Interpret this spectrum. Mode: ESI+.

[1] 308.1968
70.0654 (0.29) C4H8N+
81.0336 (0.57) C5H5O+
84.0808 (1.00) C5H10N+
86.0965 (0.27) C5H12N+
116.0707 (0.34) C5H10NO2+ loss of C11H16N2O
130.0865 (0.43) C6H12NO2+ loss of C10H14N2O
166.1226 (0.29) C10H16NO+ loss of C6H10N2O2
247.0601 (0.31)
248.0634 (0.44)
308.1978 (0.68) precursor
Annotation: Tentative composition C16H26N3O3+. Confidence 0.60. Retention 2.3 min.

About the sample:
Organism or sample type: Homo sapiens
Instrument: Q Exactive
Study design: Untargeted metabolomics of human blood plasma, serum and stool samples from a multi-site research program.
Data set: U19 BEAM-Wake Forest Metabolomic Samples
